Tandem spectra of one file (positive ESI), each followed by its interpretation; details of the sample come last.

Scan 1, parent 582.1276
180.0285,5.69 C8H6NO4+
222.0573,4.01 C11H12NO2S+
248.0367,3.63
299.0012,5.16
316.0032,18.99 C15H8O6S+•
331.0269,100.00 C16H11O6S+
333.0423,10.26 C16H13O6S+
357.0425,21.67 C18H13O6S+
375.0531,14.69 C18H15O7S+
420.0746,19.04 C19H18NO8S+
Assignment: Likely formula C25H27NO13S ([M+H]+, ion C25H28NO13S+). Estimated probability 0.86. RT = 518 s

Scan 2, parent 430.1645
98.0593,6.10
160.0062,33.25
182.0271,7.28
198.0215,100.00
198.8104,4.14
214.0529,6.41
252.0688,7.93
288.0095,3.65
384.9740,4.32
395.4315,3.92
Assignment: Formula candidates: C18H28N3O7S+ (score 0.26, explains 69%). Small ions: 98.0593 C5H8NO+. RT = 519 s

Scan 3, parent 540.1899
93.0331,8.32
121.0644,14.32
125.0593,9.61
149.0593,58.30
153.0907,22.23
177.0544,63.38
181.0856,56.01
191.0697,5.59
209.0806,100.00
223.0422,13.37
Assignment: Formula candidates: C25H34NO10S+ (score 0.40, explains 100%); C19H35NNaO15+ (score 0.12, explains 98%). Small ions: 153.0907 C9H13O2+, 125.0593 C7H9O2+, 121.0644 C8H9O+, 93.0331 C6H5O+. RT = 519 s

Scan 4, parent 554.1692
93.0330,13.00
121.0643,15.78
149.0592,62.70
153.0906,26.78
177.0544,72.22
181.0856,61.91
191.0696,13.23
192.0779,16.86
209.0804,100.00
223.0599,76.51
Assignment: Formula candidates: C25H32NO11S+ (score 0.32, explains 93%). Small ions: 153.0906 C9H13O2+, 121.0643 C8H9O+, 93.0330 C6H5O+. RT = 520 s

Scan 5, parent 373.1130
105.0330,100.00 C7H5O+
141.0177,9.58 C6H5O4+
147.0429,6.51 C9H7O2+
179.0697,23.56 C10H11O3+
201.0542,19.31 C12H9O3+
234.0691,6.84
265.0879,5.38
293.0798,6.91
Assignment: Tentatively O=C(OCC(O)COC1OC(C(=O)O)C(O)C(O)C1O)c1ccccc1 or a related isomer (C16H20O10, [M+H]+). Estimated probability 0.59. RT = 522 s.
Chance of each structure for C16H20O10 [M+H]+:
  O=C(OCC(O)COC1OC(C(=O)O)C(O)C(O)C1O)c1ccccc1 (0.59)
  O=C(OCC(CO)OC1OC(C(=O)O)C(O)C(O)C1O)c1ccccc1 (in silico) (0.07)
  not listed (0.34)

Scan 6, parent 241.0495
89.9138,1.19
185.0588,1.71
187.0386,100.00 C11H7O3+ (loss of C3H2O)
213.0543,51.71 C13H9O3+ (loss of CO)
236.8214,1.38
241.0493,70.36 precursor
Assignment: Likely formula C14H8O4 ([M+H]+, ion C14H9O4+). Estimated probability 0.89. RT = 522 s.
Chance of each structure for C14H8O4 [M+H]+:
  5,8-dihydroxyanthracene-1,4-dione, O=C1C=CC(=O)c2cc3c(O)ccc(O)c3cc21 (0.34)
  8-hydroxyanthracene-1,2,4-trione, O=C1CC(=O)c2cc3cccc(O)c3cc2C1=O (0.08)
  not listed (0.58)

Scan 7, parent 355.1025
85.0281,7.57 C4H5O2+
105.0330,100.00 C7H5O+
137.0592,19.48 C8H9O2+
139.1190,6.08
179.0697,23.90 C10H11O3+
179.1720,6.76
193.0492,9.98 C10H9O4+
201.0542,32.52 C12H9O3+
262.0604,9.22
277.0859,12.62
Assignment: [M+H-H2O]+ of C16H20O10; probably O=C(OCC(O)COC1OC(C(=O)O)C(O)C(O)C1O)c1ccccc1 or a near isomer. Estimated probability 0.74. RT = 527 s.
Chance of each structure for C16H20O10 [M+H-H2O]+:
  O=C(OCC(O)COC1OC(C(=O)O)C(O)C(O)C1O)c1ccccc1 (0.29)
  O=C(OCC(CO)OC1OC(C(=O)O)C(O)C(O)C1O)c1ccccc1 (in silico) (0.04)
  not listed (0.67)

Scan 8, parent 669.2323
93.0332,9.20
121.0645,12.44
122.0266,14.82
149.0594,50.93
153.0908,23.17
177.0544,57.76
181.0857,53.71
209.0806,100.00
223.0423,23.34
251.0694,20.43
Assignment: Small ions: 153.0908 C9H13O2+, 121.0645 C8H9O+, 93.0332 C6H5O+. RT = 527 s

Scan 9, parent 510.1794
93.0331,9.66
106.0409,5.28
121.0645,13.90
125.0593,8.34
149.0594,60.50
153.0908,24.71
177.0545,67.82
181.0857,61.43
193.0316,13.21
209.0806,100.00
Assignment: Formula candidates: C24H32NO9S+ (score 0.34, explains 88%); C18H33NNaO14+ (score 0.14, explains 91%). Small ions: 153.0908 C9H13O2+, 125.0593 C7H9O2+, 121.0645 C8H9O+, 93.0331 C6H5O+. RT = 528 s

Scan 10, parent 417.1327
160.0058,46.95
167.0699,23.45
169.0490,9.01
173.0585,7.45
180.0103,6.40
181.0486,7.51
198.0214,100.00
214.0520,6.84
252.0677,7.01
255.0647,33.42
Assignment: Formula candidates: C17H25N2O8S+ (score 0.35, explains 85%). Small ions: 169.0490 C8H9O4+, 167.0699 C9H11O3+. RT = 528 s

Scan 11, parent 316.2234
82.5913,2.65
86.0959,100.00 C5H12N+
132.1024,2.50
157.1331,37.21 C8H17N2O+
173.5045,14.14
218.6395,2.85
242.4684,3.62
Assignment: Tentative composition C15H30N3O4+. Estimated probability 0.62. RT = 530 s.
Chance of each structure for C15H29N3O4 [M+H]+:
  Leu-Ala-Leu, CC(C)CC(N)C(=O)NC(C)C(=O)NC(CC(C)C)C(=O)O (0.30)
  not listed (0.70)

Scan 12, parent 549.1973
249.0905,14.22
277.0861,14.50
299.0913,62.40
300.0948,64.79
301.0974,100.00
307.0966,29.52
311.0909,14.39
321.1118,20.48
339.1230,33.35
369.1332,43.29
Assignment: Tentative composition C27H33O12+. RT = 531 s

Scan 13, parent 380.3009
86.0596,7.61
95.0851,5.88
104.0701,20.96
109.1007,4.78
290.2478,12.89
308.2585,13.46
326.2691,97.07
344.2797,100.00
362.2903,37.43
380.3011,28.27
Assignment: Likely formula C19H41NO6 ([M+H]+, ion C19H42NO6+). RT = 531 s

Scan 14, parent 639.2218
121.0642,14.04 C8H9O+
122.0266,25.10 C3H8NO2S+
130.0494,12.70 C5H8NO3+
149.0592,49.24 C9H9O2+
153.0905,19.02 C9H13O2+
177.0543,64.31 C10H9O3+
181.0856,59.47 C10H13O3+
193.0317,35.33 C10H9O2S+
209.0806,100.00 C11H13O4+
251.0695,26.17
Assignment: Tentative composition C29H39N2O12S+. Estimated probability 0.51. RT = 534 s

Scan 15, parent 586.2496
121.0643,12.65 C8H9O+
125.0590,11.02 C7H9O2+
137.0592,15.01 C8H9O2+
149.0593,54.88 C9H9O2+
153.0907,18.73 C9H13O2+
163.0751,15.01 C10H11O2+
177.0544,64.70 C10H9O3+
181.0857,59.13 C10H13O3+
209.0806,100.00 C11H13O4+
339.1232,15.48
Assignment: Tentatively Citrusin B, COc1cc(C(O)C(CO)Oc2c(OC)cc(C=CCO)cc2OC)ccc1OC1OC(CO)C(O)C(O)C1O or a related isomer (C27H36O13, [M+NH4]+). Estimated probability 0.52. RT = 534 s.
Chance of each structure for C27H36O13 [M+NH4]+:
  Citrusin B, COc1cc(C(O)C(CO)Oc2c(OC)cc(C=CCO)cc2OC)ccc1OC1OC(CO)C(O)C(O)C1O (0.30)
  Guaiacylglycerol beta-sinapyl ether 7-O-glucoside, COc1cc(C(OC2OC(CO)C(O)C(O)C2O)C(CO)Oc2c(OC)cc(C=CCO)cc2OC)ccc1O (0.11)
  COc1cc(C(O)C(CO)Oc2c(OC)cc(C=CCOC3OC(CO)C(O)C(O)C3O)cc2OC)ccc1O (0.03)
  not listed (0.56)

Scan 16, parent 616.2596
106.0412,9.63
121.0642,15.59 C8H9O+
149.0593,58.94 C9H9O2+
153.0910,21.56 C9H13O2+
161.0583,13.31 C10H9O2+
167.0701,12.48 C9H11O3+
177.0542,63.87 C10H9O3+
181.0855,63.53 C10H13O3+
193.0856,26.61 C11H13O3+
209.0802,100.00 C11H13O4+
Assignment: Tentatively COc1cc(C=CCO)cc(OC)c1OC(CO)C(O)c1cc(OC)c(OC2OC(CO)C(O)C(O)C2O)c(OC)c1 or a related isomer (C28H38O14, [M+NH4]+). Estimated probability 0.52. RT = 534 s.
Chance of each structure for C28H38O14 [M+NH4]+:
  COc1cc(C=CCO)cc(OC)c1OC(CO)C(O)c1cc(OC)c(OC2OC(CO)C(O)C(O)C2O)c(OC)c1 (0.11)
  COc1cc(C(O)C(COC2OC(CO)C(O)C(O)C2O)Oc2c(OC)cc(C=CCO)cc2OC)cc(OC)c1O (0.09)
  COc1cc(C(O)C(CO)Oc2c(OC)cc(C=CCOC3OC(CO)C(O)C(O)C3O)cc2OC)cc(OC)c1O (0.04)
  COc1cc(C(O)C(COC2C(O)OC(CO)C(O)C2O)Oc2c(OC)cc(C=CCO)cc2OC)cc(OC)c1O (0.03)
  not listed (0.73)

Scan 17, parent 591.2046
113.0206,7.40 C3H6NaO3+
185.0417,24.05 C6H10NaO5+
201.0367,18.53 C6H10NaO6+
203.0521,14.45 C6H12NaO6+
232.0703,100.00 C11H13NaO4+•
233.0780,7.87 C11H14NaO4+
365.1205,14.73 C16H22NaO8+
381.1164,17.91 C18H21O9+
407.1311,15.08 C18H24NaO9+
591.2036,79.25 precursor
Assignment: Likely formula C27H36O13 ([M+Na]+, ion C27H36NaO13+). Estimated probability 0.95. RT = 536 s.
Chance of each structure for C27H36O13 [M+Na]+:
  Guaiacylglycerol beta-sinapyl ether 7-O-glucoside, COc1cc(C(OC2OC(CO)C(O)C(O)C2O)C(CO)Oc2c(OC)cc(C=CCO)cc2OC)ccc1O (0.11)
  COc1cc(C(O)C(COC2OC(CO)C(O)C(O)C2O)Oc2c(OC)cc(C=CCO)cc2OC)ccc1O (0.07)
  Citrusin B, COc1cc(C(O)C(CO)Oc2c(OC)cc(C=CCO)cc2OC)ccc1OC1OC(CO)C(O)C(O)C1O (0.06)
  not listed (0.76)

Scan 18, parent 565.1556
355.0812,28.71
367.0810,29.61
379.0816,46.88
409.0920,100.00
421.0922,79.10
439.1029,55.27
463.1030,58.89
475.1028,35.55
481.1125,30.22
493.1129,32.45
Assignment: Ion formula C26H29O14+; adduct and structure open. RT = 537 s

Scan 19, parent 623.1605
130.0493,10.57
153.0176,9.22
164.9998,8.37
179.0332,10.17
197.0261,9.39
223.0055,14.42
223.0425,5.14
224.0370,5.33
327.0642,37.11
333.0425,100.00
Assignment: Ion formula C28H31O16+; adduct and structure open. This scan alone may not settle the call. RT = 541 s

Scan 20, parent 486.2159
283.1694,6.53
287.1463,8.21 C18H23OS+
301.1799,7.86
315.1408,7.03
333.1516,100.00 C19H25O3S+
361.1469,10.84
379.1573,51.61
404.1889,9.00 C22H30NO4S+ (loss of CH6O4)
422.2001,8.91
450.1942,12.82 C23H32NO6S+ (loss of 2 H2O)
Assignment: Tentative composition C23H36NO8S+. Estimated probability 0.51. RT = 545 s

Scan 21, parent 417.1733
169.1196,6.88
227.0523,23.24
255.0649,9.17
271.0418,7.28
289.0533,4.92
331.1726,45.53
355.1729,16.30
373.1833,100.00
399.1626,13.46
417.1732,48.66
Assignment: Likely formula C17H30O10 ([M+Na]+, ion C17H30NaO10+). RT = 546 s

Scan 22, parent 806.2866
176.0463,74.41 C10H8O3+•
177.0544,39.94 C10H9O3+
188.0466,19.08 C11H8O3+•
191.0699,37.74 C11H11O3+
205.0492,89.65 C11H9O4+
206.0571,100.00 C11H10O4+•
207.0651,40.62 C11H11O4+
210.0885,18.91 C11H14O4+•
223.0601,37.82 C11H11O5+
367.1018,34.57 C17H19O9+
Assignment: Tentative composition C38H48NO18+. Estimated probability 0.81. RT = 548 s

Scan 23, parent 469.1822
81.0333,7.11 C5H5O+
99.0439,4.57 C5H7O2+
109.0282,5.26 C6H5O2+
175.0864,8.81 C10H11N2O+
191.0814,100.00 C10H11N2O2+
289.1182,19.68 C15H17N2O4+
307.1287,65.53 C15H19N2O5+
325.1392,22.78 C15H21N2O6+
331.1289,5.16
397.1389,5.15 C21H21N2O6+ (loss of H8O4)
Assignment: Tentative composition C21H29N2O10+. Estimated probability 0.85. RT = 548 s

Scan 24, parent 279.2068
81.0695,6.40 C6H9+
123.1165,41.97 C9H15+
140.0704,11.22 C7H10NO2+
164.9560,3.64
178.1221,11.83 C11H16NO+
206.1172,100.00 C12H16NO2+ (loss of C4H11N)
279.2065,7.70 precursor
Assignment: Likely formula C16H26N2O2 ([M+H]+, ion C16H27N2O2+). Estimated probability 0.87. RT = 548 s

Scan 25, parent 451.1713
81.0331,10.33 C5H5O+
97.0280,4.96 C5H5O2+
99.0435,7.23 C5H7O2+
109.0278,6.88 C6H5O2+
175.0866,11.84 C10H11N2O+
191.0814,100.00 C10H11N2O2+
201.0543,12.46 C12H9O3+
271.1072,8.64 C15H15N2O3+
289.1188,13.73
307.1295,33.81
Assignment: Tentative composition C21H27N2O9+. This ion alone may not settle the call. Estimated probability 0.80. RT = 549 s

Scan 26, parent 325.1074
133.0281,25.66 C8H5O2+
137.0594,39.60 C8H9O2+
151.0382,20.69 C8H7O3+
163.0390,13.26 C9H7O3+
169.0647,11.37 C12H9O+
175.0750,40.16 C11H11O2+
177.0545,10.19 C10H9O3+
191.0813,100.00
205.0637,13.04 C15H9O+
233.0597,10.49 C16H9O2+ (loss of C3H8O3)
Assignment: Tentative composition C19H17O5+. Estimated probability 0.61. RT = 549 s

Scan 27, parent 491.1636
121.0638,4.19 C8H9O+
125.0597,4.22 C7H9O2+
163.0383,7.95 C9H7O3+
329.1086,8.29
347.1221,17.65 C17H19N2O6+
371.1217,5.47 C19H19N2O6+
411.1524,6.57 C20H24N2NaO6+ (loss of CH4O4)
429.1631,100.00 C20H26N2NaO7+ (loss of CH2O3)
431.1411,10.02 C19H24N2NaO8+ (loss of C2H4O2)
491.1641,30.81 precursor
Assignment: Tentative composition C21H28N2NaO10+. This ion alone may not settle the call. Estimated probability 0.83. RT = 549 s

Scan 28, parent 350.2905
81.0693,20.58 C6H9+
95.0849,25.22 C7H11+
120.0802,34.08 C8H10N+
248.2373,16.44 C17H30N+
260.2371,43.31 C18H30N+ (loss of H10O5)
266.2479,17.79 C17H32NO+ (loss of CH8O4)
278.2478,100.00 C18H32NO+ (loss of H8O4)
296.2581,75.49 C18H34NO2+ (loss of 3 H2O)
314.2688,34.89 C18H36NO3+ (loss of 2 H2O)
332.2792,17.77 C18H38NO4+ (loss of H2O)
Assignment: Likely formula C18H39NO5 ([M+H]+, ion C18H40NO5+). Estimated probability 0.85. RT = 552 s

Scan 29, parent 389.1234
123.0437,7.60 C7H7O2+
147.0441,8.98 C9H7O2+
149.0594,8.37 C9H9O2+
150.0670,11.51 C9H10O2+•
151.0386,69.14 C8H7O3+
153.0543,19.48 C8H9O3+
177.0546,17.82 C10H9O3+
178.0620,100.00 C10H10O3+•
193.0490,18.12 C10H9O4+
196.0725,11.79 C10H12O4+•
Assignment: Likely formula C20H20O8 ([M+H]+, ion C20H21O8+). Estimated probability 0.85. RT = 552 s.
Chance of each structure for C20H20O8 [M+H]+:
  COc1cc(C2Oc3cc(C=CC=O)cc(OC)c3OC2CO)cc(O)c1O (0.16)
  not listed (0.84)

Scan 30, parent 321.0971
91.0537,100.00 C7H7+
117.0694,29.71 C9H9+
129.0694,17.50 C10H9+
145.0644,18.02 C10H9O+
171.0801,16.39 C12H11O+
175.0753,15.93 C11H11O2+
199.0752,11.80 C13H11O2+
215.1065,87.21 C14H15O2+
216.0781,12.74 C13H12O3+•
217.0856,11.48 C13H13O3+
Assignment: Tentative composition C16H17O7+. Estimated probability 0.52. RT = 552 s

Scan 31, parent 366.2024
86.0960,32.06 C5H12N+
87.0550,10.27 C3H7N2O+
120.0803,17.61 C8H10N+
128.1068,3.28
166.0864,7.99 C9H12NO2+
173.1283,100.00 C8H17N2O2+
Assignment: Tentatively Ser-Leu-Phe, CC(C)CC(NC(=O)C(N)CO)C(=O)NC(Cc1ccccc1)C(=O)O or a related isomer (C18H27N3O5, [M+H]+). Estimated probability 0.53. RT = 553 s.
Chance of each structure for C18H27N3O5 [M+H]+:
  Ser-Leu-Phe, CC(C)CC(NC(=O)C(N)CO)C(=O)NC(Cc1ccccc1)C(=O)O (0.26)
  Ser-Ile-Phe, CCC(C)C(NC(=O)C(N)CO)C(=O)NC(Cc1ccccc1)C(=O)O (0.07)
  not listed (0.67)

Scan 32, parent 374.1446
85.0279,54.44 C4H5O2+
87.0072,17.19 C3H3O3+
91.0537,100.00 C7H7+
97.0279,23.10 C5H5O2+
99.0435,10.30 C5H7O2+
105.0177,27.83 C3H5O4+
109.0279,23.75 C6H5O2+
127.0385,55.42 C6H7O3+
145.0490,8.94 C6H9O4+
159.0283,24.91 C6H7O5+
Assignment: Tentatively O=C(O)CC(=O)OCC1OC(OCc2ccccc2)C(O)C(O)C1O or a related isomer (C16H20O9, [M+NH4]+). Class: Organooxygen compounds. Estimated probability 0.56. RT = 554 s.
Chance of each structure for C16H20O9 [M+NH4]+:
  O=C(O)CC(=O)OCC1OC(OCc2ccccc2)C(O)C(O)C1O (0.56)
  not listed (0.44)

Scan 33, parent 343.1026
81.0332,6.98 C5H5O+
133.0280,25.22 C8H5O2+
137.0592,8.53 C8H9O2+
140.0468,11.43 C7H8O3+•
150.0671,6.89
171.0655,6.74 C8H11O4+
181.0493,100.00 C9H9O4+
201.0545,18.84 C12H9O3+
233.0594,6.59
265.0862,12.79
Assignment: Likely formula C15H18O9 ([M+H]+, ion C15H19O9+). Estimated probability 0.83. RT = 556 s

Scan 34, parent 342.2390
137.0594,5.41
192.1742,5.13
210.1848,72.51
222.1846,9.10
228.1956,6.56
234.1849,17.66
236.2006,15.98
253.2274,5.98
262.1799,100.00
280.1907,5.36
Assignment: Formula candidates: C17H32N3O4+ (score 0.57, explains 75%). The first would be C17H31N3O4 as [M+H]+. Under C17H32N3O4+: assigned ions: 280.1907 C16H26NO3+, 262.1799 C16H24NO2+, 253.2274 C15H29N2O+, 236.2006 C15H26NO+, 234.1849 C15H24NO+, 228.1956 C13H26NO2+, 222.1846 C14H24NO+, 210.1848 C13H24NO+, 192.1742 C13H22N+, 137.0594 C8H9O2+. RT = 561 s

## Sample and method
Sample origin: Sorghum bicolor
Mass spectrometer: Orbitrap Fusion
Run details: material: root; strain: accession PI29; method: HSS T3 reversed-phase LC, positive ESI, Orbitrap Fusion
Data set: Sorghum Root Metabolomics
